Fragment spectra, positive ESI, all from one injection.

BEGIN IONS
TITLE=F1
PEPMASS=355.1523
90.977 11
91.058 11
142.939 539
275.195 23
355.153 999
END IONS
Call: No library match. Candidate ion formulas, none certain: C15H32O3PS2+ 0.15. Retention 23.3 min.

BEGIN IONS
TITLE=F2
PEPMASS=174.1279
58.921 8
79.021 9
82.882 8
118.065 14 C8H8N+ (C4H8 lost)
131.982 9
132.081 101 C9H10N+ (C3H6 lost)
145.089 15 C10H11N+•
145.998 9
148.057 10
159.013 12
159.105 20 C11H13N+•
160.013 79
174.128 999 precursor
END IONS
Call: Best ion formula, uncertain: C12H16N+. This spectrum alone may not be enough to confirm it. Retention 24.5 min.
Structure candidates for C12H15N [M+H]+, most likely first: 0.43 2,2,4-Trimethyl-1,2-dihydroquinoline, CC1=CC(C)(C)Nc2ccccc21; 0.57 not listed

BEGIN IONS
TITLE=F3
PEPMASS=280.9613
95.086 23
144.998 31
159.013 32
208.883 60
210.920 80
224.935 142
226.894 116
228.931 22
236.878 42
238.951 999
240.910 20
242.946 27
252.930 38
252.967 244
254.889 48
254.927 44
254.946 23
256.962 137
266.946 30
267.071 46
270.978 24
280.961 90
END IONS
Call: Likely inorganic or metal-containing ion. Retention 29.1 min.

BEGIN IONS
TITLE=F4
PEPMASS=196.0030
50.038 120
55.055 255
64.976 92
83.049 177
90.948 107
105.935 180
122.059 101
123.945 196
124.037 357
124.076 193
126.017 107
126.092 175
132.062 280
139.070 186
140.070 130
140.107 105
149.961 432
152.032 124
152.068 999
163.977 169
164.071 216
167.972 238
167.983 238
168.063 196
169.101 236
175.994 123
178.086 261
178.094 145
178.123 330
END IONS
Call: Probably not a sample metabolite as such: iron adduct ion, FeC4H12O5+. This scan alone may not settle the call. Retention 28.4 min.

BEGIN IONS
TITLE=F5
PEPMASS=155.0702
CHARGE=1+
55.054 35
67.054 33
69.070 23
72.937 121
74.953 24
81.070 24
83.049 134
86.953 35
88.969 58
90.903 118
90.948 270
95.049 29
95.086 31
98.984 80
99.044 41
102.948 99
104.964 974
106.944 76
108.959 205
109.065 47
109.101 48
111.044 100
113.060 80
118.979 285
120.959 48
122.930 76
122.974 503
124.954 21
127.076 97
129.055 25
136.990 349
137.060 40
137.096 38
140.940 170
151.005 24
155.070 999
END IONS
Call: Composition C8H11O3+; not identified further. May be an in-source fragment. Much of the strong signal is not assigned to this ion. Retention 26.2 min.

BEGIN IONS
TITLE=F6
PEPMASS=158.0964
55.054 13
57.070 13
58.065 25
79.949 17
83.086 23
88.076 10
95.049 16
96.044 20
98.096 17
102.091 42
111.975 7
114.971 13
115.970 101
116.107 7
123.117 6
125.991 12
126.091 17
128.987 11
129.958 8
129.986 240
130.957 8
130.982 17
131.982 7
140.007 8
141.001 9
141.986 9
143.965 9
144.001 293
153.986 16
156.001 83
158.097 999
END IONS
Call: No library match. Formula: undetermined. Retention 30.0 min.

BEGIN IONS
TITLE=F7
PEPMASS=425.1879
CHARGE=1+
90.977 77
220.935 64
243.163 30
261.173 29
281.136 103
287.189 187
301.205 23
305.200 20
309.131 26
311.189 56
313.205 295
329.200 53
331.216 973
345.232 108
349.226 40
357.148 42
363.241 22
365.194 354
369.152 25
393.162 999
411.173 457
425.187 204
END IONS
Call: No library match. Formula: undetermined. Mass differences fit CH4O to 393.162, SO3 to 345.232. Retention 24.9 min.

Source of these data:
MS platform: Q Exactive HF
Extract: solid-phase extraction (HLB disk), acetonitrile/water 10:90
Method: LC-HRMS Q Exactive HF, positive mode
Setting: river, Luxembourg monitoring
Material: river surface water
Study: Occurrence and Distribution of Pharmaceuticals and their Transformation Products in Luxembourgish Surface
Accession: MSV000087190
